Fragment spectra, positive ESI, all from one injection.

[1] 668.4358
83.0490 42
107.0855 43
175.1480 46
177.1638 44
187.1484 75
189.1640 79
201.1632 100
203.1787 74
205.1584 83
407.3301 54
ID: Likely formula C36H58O10 ([M+NH4]+, ion C36H62NO10+). Confidence 0.96.
Possible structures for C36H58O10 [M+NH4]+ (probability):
- 0.12 Pedunculoside, CC1CCC2(C(=O)OC3OC(CO)C(O)C(O)C3O)CCC3(C)C(=CCC4C5(C)CCC(O)C(C)(CO)C5CCC43C)C2C1(C)O
- 0.07 CC1(C)CCC2(C(=O)OC3OC(CO)C(O)C(O)C3O)CCC3(C)C(=CCC4C5(C)CC(O)C(O)C(C)(C)C5CCC43C)C2C1O
- 0.06 CC1(C)CCC2(C(=O)O)CCC3(C)C(=CCC4C5(C)CC(O)C(OC6OC(CO)C(O)C(O)C6O)C(C)(CO)C5CCC43C)C2C1
- 0.75 none of these
Assigned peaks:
- 83.0490 = C5H7O+
- 107.0855 = C8H11+
- 175.1480 = C13H19+
- 177.1638 = C13H21+
- 187.1484 = C14H19+
- 189.1640 = C14H21+
- 201.1632 = C15H21+
- 203.1787 = C15H23+
- 205.1584 = C14H21O+

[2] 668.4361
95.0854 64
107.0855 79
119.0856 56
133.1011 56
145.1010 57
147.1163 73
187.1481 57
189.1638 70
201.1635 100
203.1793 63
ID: Likely formula C36H58O10 ([M+NH4]+, ion C36H62NO10+). Confidence 0.98.
Possible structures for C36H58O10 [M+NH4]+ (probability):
- 0.12 Pedunculoside, CC1CCC2(C(=O)OC3OC(CO)C(O)C(O)C3O)CCC3(C)C(=CCC4C5(C)CCC(O)C(C)(CO)C5CCC43C)C2C1(C)O
- 0.07 CC1(C)CCC2(C(=O)OC3OC(CO)C(O)C(O)C3O)CCC3(C)C(=CCC4C5(C)CC(O)C(O)C(C)(C)C5CCC43C)C2C1O
- 0.06 CC1(C)CCC2(C(=O)O)CCC3(C)C(=CCC4C5(C)CC(O)C(OC6OC(CO)C(O)C(O)C6O)C(C)(CO)C5CCC43C)C2C1
- 0.75 none of these
Assigned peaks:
- 95.0854 = C7H11+
- 107.0855 = C8H11+
- 119.0856 = C9H11+
- 133.1011 = C10H13+
- 145.1010 = C11H13+
- 147.1163 = C11H15+
- 187.1481 = C14H19+
- 189.1638 = C14H21+
- 201.1635 = C15H21+
- 203.1793 = C15H23+

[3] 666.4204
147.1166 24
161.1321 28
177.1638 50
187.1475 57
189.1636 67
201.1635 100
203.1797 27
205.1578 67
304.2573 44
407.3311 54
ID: Ion formula probably C36H60NO10+. Confidence 0.54.
Assigned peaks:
- 147.1166 = C11H15+
- 161.1321 = C12H17+
- 177.1638 = C13H21+
- 187.1475 = C14H19+
- 189.1636 = C14H21+
- 201.1635 = C15H21+
- 203.1797 = C15H23+
- 205.1578 = C14H21O+
- 407.3311 = C29H43O+

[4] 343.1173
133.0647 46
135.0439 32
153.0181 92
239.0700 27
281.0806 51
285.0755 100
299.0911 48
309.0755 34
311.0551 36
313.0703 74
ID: [M+H]+ of C19H18O6; best candidate, uncertain: Scutellarein tetramethyl ether, COc1ccc(-c2cc(=O)c3c(OC)c(OC)c(OC)cc3o2)cc1. Confidence 0.55.
Possible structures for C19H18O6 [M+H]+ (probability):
- 0.55 Scutellarein tetramethyl ether, COc1ccc(-c2cc(=O)c3c(OC)c(OC)c(OC)cc3o2)cc1
- 0.45 none of these
Assigned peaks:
- 133.0647 = C9H9O+
- 135.0439 = C8H7O2+
- 153.0181 = C7H5O4+ loss of C12H14O2
- 239.0700 = C15H11O3+ loss of C4H8O3
- 281.0806 = C17H13O4+ loss of C2H6O2
- 285.0755 = C16H13O5+ loss of C3H6O
- 299.0911 = C17H15O5+ loss of C2H4O
- 309.0755 = C18H13O5+ loss of CH6O
- 313.0703 = C17H13O6+ loss of C2H6

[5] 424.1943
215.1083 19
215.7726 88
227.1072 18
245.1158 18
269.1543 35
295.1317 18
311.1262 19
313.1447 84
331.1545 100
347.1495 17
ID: Ion formula probably C21H30NO8+.

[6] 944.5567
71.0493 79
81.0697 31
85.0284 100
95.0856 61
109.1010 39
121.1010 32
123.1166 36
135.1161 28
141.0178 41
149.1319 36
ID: [M+NH4]+ of C48H78O17; probably CC1OC(OC2C(OC3C(OC4CCC5(C)C(CCC6(C)C5CC=C5C7CC(C)(C)CC(O)C7(C)CCC56C)C4(C)C)OC(C(=O)O)C(O)C3O)OC(CO)C(O)C2O)C(O)C(O)C1O or a near isomer. Confidence 0.89.
Possible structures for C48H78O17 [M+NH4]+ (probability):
- 0.22 CC1OC(OC2C(OC3C(OC4CCC5(C)C(CCC6(C)C5CC=C5C7CC(C)(C)CC(O)C7(C)CCC56C)C4(C)C)OC(C(=O)O)C(O)C3O)OC(CO)C(O)C2O)C(O)C(O)C1O
- 0.78 none of these
Assigned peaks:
- 71.0493 = C4H7O+
- 81.0697 = C6H9+
- 85.0284 = C4H5O2+
- 95.0856 = C7H11+
- 109.1010 = C8H13+
- 121.1010 = C9H13+
- 123.1166 = C9H15+
- 135.1161 = C10H15+
- 141.0178 = C6H5O4+
- 149.1319 = C11H17+

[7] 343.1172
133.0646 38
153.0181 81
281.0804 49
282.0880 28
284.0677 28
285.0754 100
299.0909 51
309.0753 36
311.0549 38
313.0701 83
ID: [M+H]+ of C19H18O6; best candidate, uncertain: Scutellarein tetramethyl ether, COc1ccc(-c2cc(=O)c3c(OC)c(OC)c(OC)cc3o2)cc1. Confidence 0.55.
Possible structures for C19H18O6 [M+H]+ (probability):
- 0.55 Scutellarein tetramethyl ether, COc1ccc(-c2cc(=O)c3c(OC)c(OC)c(OC)cc3o2)cc1
- 0.45 none of these
Assigned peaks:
- 133.0646 = C9H9O+
- 153.0181 = C7H5O4+ loss of C12H14O2
- 281.0804 = C17H13O4+ loss of C2H6O2
- 282.0880 = C17H14O4+•
- 284.0677 = C16H12O5+•
- 285.0754 = C16H13O5+ loss of C3H6O
- 299.0909 = C17H15O5+ loss of C2H4O
- 309.0753 = C18H13O5+ loss of CH6O
- 313.0701 = C17H13O6+ loss of C2H6

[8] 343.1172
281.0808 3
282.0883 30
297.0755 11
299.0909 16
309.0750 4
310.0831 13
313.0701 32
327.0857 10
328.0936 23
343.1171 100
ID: Likely formula C19H18O6 ([M+H]+, ion C19H19O6+). Confidence 1.00.
Possible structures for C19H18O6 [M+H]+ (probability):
- 0.11 zapotin, COc1cccc(OC)c1-c1cc(=O)c2c(OC)c(OC)ccc2o1
- 0.89 none of these
Assigned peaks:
- 281.0808 = C17H13O4+ loss of C2H6O2
- 282.0883 = C17H14O4+•
- 297.0755 = C17H13O5+ loss of C2H6O
- 299.0909 = C17H15O5+ loss of C2H4O
- 309.0750 = C18H13O5+ loss of CH6O
- 310.0831 = C18H14O5+•
- 313.0701 = C17H13O6+ loss of C2H6
- 327.0857 = C18H15O6+ loss of CH4
- 328.0936 = C18H16O6+•
- 343.1171 = C19H19O6+ precursor

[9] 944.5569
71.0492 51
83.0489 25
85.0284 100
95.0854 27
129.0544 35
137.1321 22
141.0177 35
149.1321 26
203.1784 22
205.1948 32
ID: Tentatively CC1OC(OC2C(OC3C(OC4CCC5(C)C(CCC6(C)C5CC=C5C7CC(C)(C)CC(O)C7(C)CCC56C)C4(C)C)OC(C(=O)O)C(O)C3O)OC(CO)C(O)C2O)C(O)C(O)C1O or a related isomer (C48H78O17, [M+NH4]+). Class: Organooxygen compounds. Confidence 0.65.
Possible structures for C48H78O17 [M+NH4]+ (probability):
- 0.65 CC1OC(OC2C(OC3C(OC4CCC5(C)C(CCC6(C)C5CC=C5C7CC(C)(C)CC(O)C7(C)CCC56C)C4(C)C)OC(C(=O)O)C(O)C3O)OC(CO)C(O)C2O)C(O)C(O)C1O
- 0.03 CC1OC(OC2C(OC3C(OC4CCC5(C)C6CC=C7C8CC(C)(C)CC(O)C8(C)CCC7(C)C6(C)CCC5(C)C4(C)CO)OC(C(=O)O)C(O)C3O)OCC(O)C2O)C(O)C(O)C1O
- 0.32 none of these
Assigned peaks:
- 71.0492 = C4H7O+
- 83.0489 = C5H7O+
- 85.0284 = C4H5O2+
- 95.0854 = C7H11+
- 129.0544 = C6H9O3+
- 137.1321 = C10H17+
- 141.0177 = C6H5O4+
- 149.1321 = C11H17+
- 203.1784 = C15H23+
- 205.1948 = C15H25+

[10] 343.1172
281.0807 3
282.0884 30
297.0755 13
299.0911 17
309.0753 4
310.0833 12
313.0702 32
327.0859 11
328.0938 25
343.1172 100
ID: Likely formula C19H18O6 ([M+H]+, ion C19H19O6+). Class: Flavonoids. Confidence 1.00.
Possible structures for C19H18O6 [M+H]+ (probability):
- 0.11 zapotin, COc1cccc(OC)c1-c1cc(=O)c2c(OC)c(OC)ccc2o1
- 0.89 none of these
Assigned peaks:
- 281.0807 = C17H13O4+ loss of C2H6O2
- 282.0884 = C17H14O4+•
- 297.0755 = C17H13O5+ loss of C2H6O
- 299.0911 = C17H15O5+ loss of C2H4O
- 309.0753 = C18H13O5+ loss of CH6O
- 310.0833 = C18H14O5+•
- 313.0702 = C17H13O6+ loss of C2H6
- 327.0859 = C18H15O6+ loss of CH4
- 328.0938 = C18H16O6+•
- 343.1172 = C19H19O6+ precursor

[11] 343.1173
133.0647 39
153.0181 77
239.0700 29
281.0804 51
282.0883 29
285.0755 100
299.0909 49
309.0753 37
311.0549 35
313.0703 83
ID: [M+H]+ of C19H18O6; best candidate, uncertain: Scutellarein tetramethyl ether, COc1ccc(-c2cc(=O)c3c(OC)c(OC)c(OC)cc3o2)cc1. Confidence 0.55.
Possible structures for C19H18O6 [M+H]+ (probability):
- 0.55 Scutellarein tetramethyl ether, COc1ccc(-c2cc(=O)c3c(OC)c(OC)c(OC)cc3o2)cc1
- 0.45 none of these
Assigned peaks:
- 133.0647 = C9H9O+
- 153.0181 = C7H5O4+ loss of C12H14O2
- 239.0700 = C15H11O3+ loss of C4H8O3
- 281.0804 = C17H13O4+ loss of C2H6O2
- 282.0883 = C17H14O4+•
- 285.0755 = C16H13O5+ loss of C3H6O
- 299.0909 = C17H15O5+ loss of C2H4O
- 309.0753 = C18H13O5+ loss of CH6O
- 313.0703 = C17H13O6+ loss of C2H6

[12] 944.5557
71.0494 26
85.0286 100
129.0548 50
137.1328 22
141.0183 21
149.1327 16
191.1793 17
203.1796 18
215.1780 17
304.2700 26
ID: [M+NH4]+ of C48H78O17; probably CC1OC(OC2C(OC3C(OC4CCC5(C)C(CCC6(C)C5CC=C5C7CC(C)(C)CC(O)C7(C)CCC56C)C4(C)C)OC(C(=O)O)C(O)C3O)OC(CO)C(O)C2O)C(O)C(O)C1O or a near isomer. Confidence 0.76.
Possible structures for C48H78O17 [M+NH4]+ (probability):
- 0.16 CC1OC(OC2C(OC3C(OC4CCC5(C)C(CCC6(C)C5CC=C5C7CC(C)(C)CC(O)C7(C)CCC56C)C4(C)C)OC(C(=O)O)C(O)C3O)OC(CO)C(O)C2O)C(O)C(O)C1O
- 0.06 CC1OC(OC2C(O)C(CO)OC(OC3C(OC4CCC5(C)C(CCC6(C)C5CC=C5C7CC(C)(C)CCC7(C(=O)O)CCC56C)C4(C)C)OC(CO)C(O)C3O)C2O)C(O)C(O)C1O
- 0.06 CC1OC(OC2C(O)C(CO)OC(OC3CCC4(C)C(CCC5(C)C4CC=C4C6CC(C)(C)CCC6(C(=O)OC6OC(CO)C(O)C(O)C6O)CCC45C)C3(C)C)C2O)C(O)C(O)C1O
- 0.06 CC1OC(OC2C(OC3C(OC4CCC5(C)C(CCC6(C)C5CC=C5C7CC(C)(C)CCC7(C(=O)O)CCC56C)C4(C)C)OC(CO)C(O)C3O)OC(CO)C(O)C2O)C(O)C(O)C1O
- 0.66 none of these
Assigned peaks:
- 71.0494 = C4H7O+
- 85.0286 = C4H5O2+
- 129.0548 = C6H9O3+
- 137.1328 = C10H17+
- 141.0183 = C6H5O4+
- 149.1327 = C11H17+
- 191.1793 = C14H23+
- 203.1796 = C15H23+

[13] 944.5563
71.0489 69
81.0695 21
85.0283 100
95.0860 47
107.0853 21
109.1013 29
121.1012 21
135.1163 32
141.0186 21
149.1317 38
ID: [M+NH4]+ of C48H78O17; probably CC1OC(OC2C(OC3C(OC4CCC5(C)C(CCC6(C)C5CC=C5C7CC(C)(C)CC(O)C7(C)CCC56C)C4(C)C)OC(C(=O)O)C(O)C3O)OC(CO)C(O)C2O)C(O)C(O)C1O or a near isomer. Confidence 0.72.
Possible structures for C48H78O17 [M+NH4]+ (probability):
- 0.48 CC1OC(OC2C(OC3C(OC4CCC5(C)C(CCC6(C)C5CC=C5C7CC(C)(C)CC(O)C7(C)CCC56C)C4(C)C)OC(C(=O)O)C(O)C3O)OC(CO)C(O)C2O)C(O)C(O)C1O
- 0.15 CC1OC(OC2C(O)C(CO)OC(OC3CCC4(C)C(CCC5(C)C4CC=C4C6CC(C)(C)CCC6(C(=O)OC6OC(CO)C(O)C(O)C6O)CCC45C)C3(C)C)C2O)C(O)C(O)C1O
- 0.05 CC1OC(OC2C(OC3C(OC4CCC5(C)C6CC=C7C8CC(C)(C)CC(O)C8(C)CCC7(C)C6(C)CCC5(C)C4(C)CO)OC(C(=O)O)C(O)C3O)OCC(O)C2O)C(O)C(O)C1O
- 0.03 CC1OC(OC2C(OC3CCC4(C)C(CCC5(C)C4CC=C4C6CC(C)(C)CCC6(C(=O)O)CCC45C)C3(C)C)OC(CO)C(O)C2(O)C2OC(CO)C(O)C(O)C2O)C(O)C(O)C1O
- 0.29 none of these
Assigned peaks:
- 71.0489 = C4H7O+
- 81.0695 = C6H9+
- 85.0283 = C4H5O2+
- 95.0860 = C7H11+
- 107.0853 = C8H11+
- 109.1013 = C8H13+
- 121.1012 = C9H13+
- 135.1163 = C10H15+
- 141.0186 = C6H5O4+
- 149.1317 = C11H17+

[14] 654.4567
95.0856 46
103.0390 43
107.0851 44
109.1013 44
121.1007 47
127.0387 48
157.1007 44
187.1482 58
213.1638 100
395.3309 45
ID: Ion formula probably C36H64NO9+. Confidence 0.54.
Assigned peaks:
- 95.0856 = C7H11+
- 103.0390 = C4H7O3+
- 107.0851 = C8H11+
- 109.1013 = C8H13+
- 121.1007 = C9H13+
- 127.0387 = C6H7O3+
- 157.1007 = C12H13+
- 187.1482 = C14H19+
- 213.1638 = C16H21+

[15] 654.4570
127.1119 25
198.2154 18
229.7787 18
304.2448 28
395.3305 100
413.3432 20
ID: Ion formula probably C36H64NO9+. Some main peaks are unassigned, so the spectrum may be mixed.
